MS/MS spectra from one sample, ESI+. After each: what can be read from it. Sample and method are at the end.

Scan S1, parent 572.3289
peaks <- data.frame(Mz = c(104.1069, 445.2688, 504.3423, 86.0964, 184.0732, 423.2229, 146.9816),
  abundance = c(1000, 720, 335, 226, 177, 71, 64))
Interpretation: Low-mass fragments fit 104.1069 C5H14NO+, 86.0964 C5H12N+. It comes off at 6.5 min.

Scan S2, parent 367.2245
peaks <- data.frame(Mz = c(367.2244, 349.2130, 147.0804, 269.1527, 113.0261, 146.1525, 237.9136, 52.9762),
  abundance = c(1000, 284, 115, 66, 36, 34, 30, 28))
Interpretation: Likely formula C22H32O3 ([M+Na]+, ion C22H32NaO3+). This ion alone may not settle the call. Confidence 0.72. It comes off at 6.6 min.
Fragment ions: 147.0804 C10H11O+; 269.1527 C18H21O2+; 349.2130 C22H30NaO2+; 367.2244 precursor

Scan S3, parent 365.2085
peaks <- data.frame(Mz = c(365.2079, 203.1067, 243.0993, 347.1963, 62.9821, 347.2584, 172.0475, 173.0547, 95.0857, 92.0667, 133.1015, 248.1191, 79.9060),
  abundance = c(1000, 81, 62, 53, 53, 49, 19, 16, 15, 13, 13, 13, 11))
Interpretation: Tentative composition C22H30NaO3+. This ion alone may not settle the call. It comes off at 6.6 min.

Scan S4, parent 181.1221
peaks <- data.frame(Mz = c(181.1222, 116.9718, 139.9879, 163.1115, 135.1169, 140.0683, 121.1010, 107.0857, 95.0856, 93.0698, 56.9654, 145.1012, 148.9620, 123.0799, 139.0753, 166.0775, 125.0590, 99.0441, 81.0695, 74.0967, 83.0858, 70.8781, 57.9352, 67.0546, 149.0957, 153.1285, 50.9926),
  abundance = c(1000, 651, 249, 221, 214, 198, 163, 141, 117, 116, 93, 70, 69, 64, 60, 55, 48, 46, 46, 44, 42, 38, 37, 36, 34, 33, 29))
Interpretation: Ion formula C11H17O2+; adduct and structure open. It comes off at 6.6 min.

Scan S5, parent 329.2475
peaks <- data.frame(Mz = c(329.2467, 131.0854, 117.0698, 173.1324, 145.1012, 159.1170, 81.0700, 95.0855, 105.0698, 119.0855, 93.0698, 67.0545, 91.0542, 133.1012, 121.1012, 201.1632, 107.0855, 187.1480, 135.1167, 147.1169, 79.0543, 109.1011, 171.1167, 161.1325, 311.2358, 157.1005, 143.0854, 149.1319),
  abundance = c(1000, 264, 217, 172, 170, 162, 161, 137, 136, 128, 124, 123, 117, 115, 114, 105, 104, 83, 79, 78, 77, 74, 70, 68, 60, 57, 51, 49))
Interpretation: Likely the lipid FA 22:5;O (C22H34O3, [M+H-H2O]+). Confidence 0.84. It comes off at 6.7 min.
Fragment ions: 67.0545 C5H7+; 79.0543 C6H7+; 81.0700 C6H9+; 91.0542 C7H7+; 93.0698 C7H9+; 95.0855 C7H11+; 105.0698 C8H9+; 107.0855 C8H11+; 109.1011 C8H13+; 117.0698 C9H9+; 119.0855 C9H11+; 121.1012 C9H13+; 131.0854 C10H11+; 133.1012 C10H13+; 135.1167 C10H15+; 143.0854 C11H11+; 145.1012 C11H13+; 147.1169 C11H15+; 149.1319 C11H17+; 157.1005 C12H13+; 159.1170 C12H15+; 161.1325 C12H17+; 171.1167 C13H15+; 173.1324 C13H17+; 187.1480 C14H19+; 201.1632 C15H21+; 329.2467 precursor

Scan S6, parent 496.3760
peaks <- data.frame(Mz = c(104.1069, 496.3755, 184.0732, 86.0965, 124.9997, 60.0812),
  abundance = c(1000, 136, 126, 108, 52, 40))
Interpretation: Likely the lipid LPC O-17:0 (C25H54NO6P, [M+H]+). Confidence 0.80. It comes off at 6.7 min.
Fragment ions: 86.0965 C5H12N+; 104.1069 C5H14NO+; 124.9997 C2H6O4P+; 184.0732 C5H15NO4P+; 496.3755 precursor

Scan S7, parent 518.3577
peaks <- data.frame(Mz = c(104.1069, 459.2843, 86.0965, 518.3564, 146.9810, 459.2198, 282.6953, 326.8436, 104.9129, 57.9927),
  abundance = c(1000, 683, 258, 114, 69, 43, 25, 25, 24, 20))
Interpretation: Likely the lipid LPC O-17:0 (C25H54NO6P, [M+Na]+). Confidence 0.74. It comes off at 6.7 min.
Fragment ions: 86.0965 C5H12N+; 104.1069 C5H14NO+; 146.9810 C2H5NaO4P+; 459.2843 C22H45NaO6P+; 518.3564 precursor

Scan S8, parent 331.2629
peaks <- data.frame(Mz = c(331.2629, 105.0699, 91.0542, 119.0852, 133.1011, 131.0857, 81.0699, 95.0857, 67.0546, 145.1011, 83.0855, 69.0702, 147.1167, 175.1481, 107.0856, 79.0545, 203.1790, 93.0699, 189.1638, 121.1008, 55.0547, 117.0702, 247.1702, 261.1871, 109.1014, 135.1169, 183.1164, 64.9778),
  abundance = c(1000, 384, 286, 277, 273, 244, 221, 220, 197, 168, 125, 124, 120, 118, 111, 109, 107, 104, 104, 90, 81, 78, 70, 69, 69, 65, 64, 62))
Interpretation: Likely formula C22H34O2 ([M+H]+, ion C22H35O2+). Class: Fatty Acyls. Confidence 0.79. It comes off at 6.8 min.
Fragment ions: 55.0547 C4H7+; 67.0546 C5H7+; 69.0702 C5H9+; 79.0545 C6H7+; 81.0699 C6H9+; 83.0855 C6H11+; 91.0542 C7H7+; 93.0699 C7H9+; 95.0857 C7H11+; 105.0699 C8H9+; 107.0856 C8H11+; 109.1014 C8H13+; 117.0702 C9H9+; 119.0852 C9H11+; 121.1008 C9H13+; 131.0857 C10H11+; 133.1011 C10H13+; 135.1169 C10H15+; 145.1011 C11H13+; 147.1167 C11H15+; 175.1481 C13H19+; 189.1638 C14H21+; 203.1790 C15H23+; 247.1702 C16H23O2+; 331.2629 precursor

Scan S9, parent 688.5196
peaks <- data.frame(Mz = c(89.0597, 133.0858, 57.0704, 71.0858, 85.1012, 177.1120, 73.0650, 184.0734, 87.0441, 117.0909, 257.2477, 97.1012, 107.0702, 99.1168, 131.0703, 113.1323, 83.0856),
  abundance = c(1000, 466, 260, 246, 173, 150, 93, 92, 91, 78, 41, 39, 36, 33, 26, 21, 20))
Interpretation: [M+NH4]+ of C34H70O12; a weak lead is CCCCCCCCCCCCOCCOCCOCCOCCOCCOCCOCCOCCOCCOCCOCCO or something close to it. Class: Organooxygen compounds. Confidence 0.57. It comes off at 7.0 min.
Candidates for C34H70O12 [M+NH4]+, with the chance of each: CCCCCCCCCCCCOCCOCCOCCOCCOCCOCCOCCOCCOCCOCCOCCO (0.57); something else (0.43)
Fragment ions: 57.0704 C4H9+; 71.0858 C5H11+; 73.0650 C4H9O+; 85.1012 C6H13+; 87.0441 C4H7O2+; 89.0597 C4H9O2+; 117.0909 C6H13O2+; 133.0858 C6H13O3+; 177.1120 C8H17O4+; 257.2477 C16H33O2+

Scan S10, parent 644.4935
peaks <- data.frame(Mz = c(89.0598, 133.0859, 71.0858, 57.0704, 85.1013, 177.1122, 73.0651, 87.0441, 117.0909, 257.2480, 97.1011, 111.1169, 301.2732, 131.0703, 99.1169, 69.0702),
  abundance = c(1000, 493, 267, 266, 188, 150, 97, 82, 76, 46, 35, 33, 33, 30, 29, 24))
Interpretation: [M+NH4]+ of C32H66O11; a weak lead is CCCCCCCCCCCCOCCOCCOCCOCCOCCOCCOCCOCCOCCOCCO or something close to it. Class: Organooxygen compounds. Confidence 0.54. It comes off at 7.1 min.
Candidates for C32H66O11 [M+NH4]+, with the chance of each: CCCCCCCCCCCCOCCOCCOCCOCCOCCOCCOCCOCCOCCOCCO (0.54); something else (0.46)
Fragment ions: 57.0704 C4H9+; 71.0858 C5H11+; 73.0651 C4H9O+; 85.1013 C6H13+; 87.0441 C4H7O2+; 89.0598 C4H9O2+; 117.0909 C6H13O2+; 133.0859 C6H13O3+; 177.1122 C8H17O4+; 257.2480 C16H33O2+

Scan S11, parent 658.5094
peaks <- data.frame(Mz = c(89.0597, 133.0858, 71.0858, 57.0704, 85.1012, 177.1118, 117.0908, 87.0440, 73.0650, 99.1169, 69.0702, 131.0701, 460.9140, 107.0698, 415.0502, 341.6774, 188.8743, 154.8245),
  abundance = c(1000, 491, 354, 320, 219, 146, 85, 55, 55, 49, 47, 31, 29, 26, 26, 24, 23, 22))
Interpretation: [M+NH4]+ of C33H68O11; a weak lead is C13-Alcohol-10-ethoxylate, CCCCCCCCCCCCCOCCOCCOCCOCCOCCOCCOCCOCCOCCOCCO or something close to it. Class: Organooxygen compounds. Confidence 0.52. It comes off at 7.1 min.
Candidates for C33H68O11 [M+NH4]+, with the chance of each: C13-Alcohol-10-ethoxylate, CCCCCCCCCCCCCOCCOCCOCCOCCOCCOCCOCCOCCOCCOCCO (0.38); CC(C)CCCCCCCCCCOCCOCCOCCOCCOCCOCCOCCOCCOCCOCCO (0.04); something else (0.58)
Fragment ions: 57.0704 C4H9+; 69.0702 C5H9+; 71.0858 C5H11+; 73.0650 C4H9O+; 85.1012 C6H13+; 87.0440 C4H7O2+; 89.0597 C4H9O2+; 99.1169 C7H15+; 117.0908 C6H13O2+; 133.0858 C6H13O3+; 177.1118 C8H17O4+

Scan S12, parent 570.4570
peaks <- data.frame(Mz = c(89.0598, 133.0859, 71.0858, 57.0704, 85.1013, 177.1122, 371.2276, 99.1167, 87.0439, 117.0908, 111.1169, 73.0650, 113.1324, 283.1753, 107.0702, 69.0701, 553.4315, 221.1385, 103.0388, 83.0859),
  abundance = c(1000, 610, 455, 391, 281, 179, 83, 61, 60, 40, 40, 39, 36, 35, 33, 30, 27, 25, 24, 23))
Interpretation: [M+NH4]+ of C29H60O9; a weak lead is CCCCCCCCCCCCCOCCOCCOCCOCCOCCOCCOCCOCCO or something close to it. Confidence 0.52. It comes off at 7.1 min.
Candidates for C29H60O9 [M+NH4]+, with the chance of each: CCCCCCCCCCCCCOCCOCCOCCOCCOCCOCCOCCOCCO (0.41); CC(C)CCCCCCCCCCOCCOCCOCCOCCOCCOCCOCCOCCO (0.10); something else (0.49)
Fragment ions: 57.0704 C4H9+; 71.0858 C5H11+; 85.1013 C6H13+; 87.0439 C4H7O2+; 89.0598 C4H9O2+; 99.1167 C7H15+; 117.0908 C6H13O2+; 133.0859 C6H13O3+; 177.1122 C8H17O4+; 371.2276 C16H35O9+

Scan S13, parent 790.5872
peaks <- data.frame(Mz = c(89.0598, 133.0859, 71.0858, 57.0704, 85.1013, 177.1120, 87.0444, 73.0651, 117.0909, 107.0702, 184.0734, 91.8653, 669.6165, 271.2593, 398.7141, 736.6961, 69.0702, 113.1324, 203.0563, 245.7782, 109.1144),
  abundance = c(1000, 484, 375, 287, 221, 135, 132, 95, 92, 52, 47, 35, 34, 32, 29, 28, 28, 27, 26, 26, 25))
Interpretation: Likely formula C39H80O14 ([M+NH4]+, ion C39H84NO14+). Class: Organooxygen compounds. Confidence 0.88. It comes off at 7.1 min.
Candidates for C39H80O14 [M+NH4]+, with the chance of each: CCCCCCCCCCCCCOCCOCCOCCOCCOCCOCCOCCOCCOCCOCCOCCOCCOCCO (0.26); CC(C)CCCCCCCCCCOCCOCCOCCOCCOCCOCCOCCOCCOCCOCCOCCOCCOCCO (0.05); something else (0.69)
Fragment ions: 57.0704 C4H9+; 71.0858 C5H11+; 73.0651 C4H9O+; 85.1013 C6H13+; 87.0444 C4H7O2+; 89.0598 C4H9O2+; 107.0702 C4H11O3+; 117.0909 C6H13O2+; 133.0859 C6H13O3+; 177.1120 C8H17O4+

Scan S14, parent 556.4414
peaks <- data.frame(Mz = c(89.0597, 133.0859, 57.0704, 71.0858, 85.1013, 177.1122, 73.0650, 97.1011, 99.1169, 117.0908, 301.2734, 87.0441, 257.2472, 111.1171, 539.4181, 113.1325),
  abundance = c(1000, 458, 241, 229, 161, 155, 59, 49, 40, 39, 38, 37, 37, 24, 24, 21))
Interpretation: [M+NH4]+ of C28H58O9; probably Octaethylene glycol monododecyl ether, CCCCCCCCCCCCOCCOCCOCCOCCOCCOCCOCCOCCO or a near isomer. Class: Organooxygen compounds. Confidence 0.74. It comes off at 7.1 min.
Candidates for C28H58O9 [M+NH4]+, with the chance of each: Octaethylene glycol monododecyl ether, CCCCCCCCCCCCOCCOCCOCCOCCOCCOCCOCCOCCO (0.74); something else (0.26)
Fragment ions: 57.0704 C4H9+; 71.0858 C5H11+; 73.0650 C4H9O+; 85.1013 C6H13+; 89.0597 C4H9O2+; 97.1011 C7H13+; 133.0859 C6H13O3+; 177.1122 C8H17O4+

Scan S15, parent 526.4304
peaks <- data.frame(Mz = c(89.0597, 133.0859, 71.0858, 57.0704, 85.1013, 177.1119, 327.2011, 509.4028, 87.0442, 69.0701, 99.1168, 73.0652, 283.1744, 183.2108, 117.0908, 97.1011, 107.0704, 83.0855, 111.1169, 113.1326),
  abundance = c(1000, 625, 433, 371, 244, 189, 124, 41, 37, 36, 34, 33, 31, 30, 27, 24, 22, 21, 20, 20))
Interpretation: [M+NH4]+ of C27H56O8; a weak lead is CCCCCCCCCCCCCOCCOCCOCCOCCOCCOCCOCCO or something close to it. Class: Organooxygen compounds. Confidence 0.69. It comes off at 7.1 min.
Candidates for C27H56O8 [M+NH4]+, with the chance of each: CCCCCCCCCCCCCOCCOCCOCCOCCOCCOCCOCCO (0.69); CC(C)CCCCCCCCCCOCCOCCOCCOCCOCCOCCOCCO (0.04); something else (0.27)
Fragment ions: 57.0704 C4H9+; 71.0858 C5H11+; 85.1013 C6H13+; 327.2011 C14H31O8+

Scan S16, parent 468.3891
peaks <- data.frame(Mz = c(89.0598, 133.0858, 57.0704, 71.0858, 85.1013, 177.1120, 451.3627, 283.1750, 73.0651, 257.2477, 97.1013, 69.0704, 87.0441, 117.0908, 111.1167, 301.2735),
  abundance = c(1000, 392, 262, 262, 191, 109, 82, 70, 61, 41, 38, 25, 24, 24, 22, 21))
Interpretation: [M+NH4]+ of C24H50O7; a weak lead is Hexaethylene glycol monododecyl ether, CCCCCCCCCCCCOCCOCCOCCOCCOCCOCCO or something close to it. Class: Organooxygen compounds. Confidence 0.57. It comes off at 7.1 min.
Candidates for C24H50O7 [M+NH4]+, with the chance of each: Hexaethylene glycol monododecyl ether, CCCCCCCCCCCCOCCOCCOCCOCCOCCOCCO (0.57); something else (0.43)
Fragment ions: 57.0704 C4H9+; 71.0858 C5H11+; 73.0651 C4H9O+; 85.1013 C6H13+; 257.2477 C16H33O2+; 283.1750 C12H27O7+; 451.3627 C24H51O7+

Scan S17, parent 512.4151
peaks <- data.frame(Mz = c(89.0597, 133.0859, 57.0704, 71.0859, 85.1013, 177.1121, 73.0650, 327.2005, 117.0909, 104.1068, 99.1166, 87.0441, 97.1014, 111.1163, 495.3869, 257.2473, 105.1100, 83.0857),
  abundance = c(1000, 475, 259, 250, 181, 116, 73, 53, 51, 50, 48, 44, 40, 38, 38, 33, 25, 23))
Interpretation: [M+NH4]+ of C26H54O8; a weak lead is Dodecylheptaglycol, CCCCCCCCCCCCOCCOCCOCCOCCOCCOCCOCCO or something close to it. Confidence 0.54. It comes off at 7.1 min.
Candidates for C26H54O8 [M+NH4]+, with the chance of each: Dodecylheptaglycol, CCCCCCCCCCCCOCCOCCOCCOCCOCCOCCOCCO (0.54); something else (0.46)
Fragment ions: 57.0704 C4H9+; 71.0859 C5H11+; 73.0650 C4H9O+; 85.1013 C6H13+; 87.0441 C4H7O2+; 89.0597 C4H9O2+; 97.1014 C7H13+; 99.1166 C7H15+; 117.0909 C6H13O2+; 133.0859 C6H13O3+; 177.1121 C8H17O4+; 327.2005 C14H31O8+

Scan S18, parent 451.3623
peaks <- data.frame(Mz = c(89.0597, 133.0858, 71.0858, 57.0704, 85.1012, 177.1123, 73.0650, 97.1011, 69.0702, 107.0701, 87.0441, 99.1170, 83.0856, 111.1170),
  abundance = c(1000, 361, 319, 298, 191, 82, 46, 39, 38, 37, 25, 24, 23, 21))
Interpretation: [M+H]+ of C24H50O7; a weak lead is Hexaethylene glycol monododecyl ether, CCCCCCCCCCCCOCCOCCOCCOCCOCCOCCO or something close to it. Class: Organooxygen compounds. Confidence 0.56. It comes off at 7.2 min.
Candidates for C24H50O7 [M+H]+, with the chance of each: Hexaethylene glycol monododecyl ether, CCCCCCCCCCCCOCCOCCOCCOCCOCCOCCO (0.56); something else (0.44)
Fragment ions: 57.0704 C4H9+; 71.0858 C5H11+; 73.0650 C4H9O+; 85.1012 C6H13+

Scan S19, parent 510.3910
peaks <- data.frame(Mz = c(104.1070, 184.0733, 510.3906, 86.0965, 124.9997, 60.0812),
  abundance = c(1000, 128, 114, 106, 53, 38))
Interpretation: Likely formula C26H56NO6P ([M+H]+, ion C26H57NO6P+). Confidence 0.91. It comes off at 7.2 min.
Fragment ions: 86.0965 C5H12N+; 104.1070 C5H14NO+; 124.9997 C2H6O4P+; 184.0733 C5H15NO4P+; 510.3906 precursor

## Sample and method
Source given for the study: environmental samples
MS platform: Q Exactive
Preparation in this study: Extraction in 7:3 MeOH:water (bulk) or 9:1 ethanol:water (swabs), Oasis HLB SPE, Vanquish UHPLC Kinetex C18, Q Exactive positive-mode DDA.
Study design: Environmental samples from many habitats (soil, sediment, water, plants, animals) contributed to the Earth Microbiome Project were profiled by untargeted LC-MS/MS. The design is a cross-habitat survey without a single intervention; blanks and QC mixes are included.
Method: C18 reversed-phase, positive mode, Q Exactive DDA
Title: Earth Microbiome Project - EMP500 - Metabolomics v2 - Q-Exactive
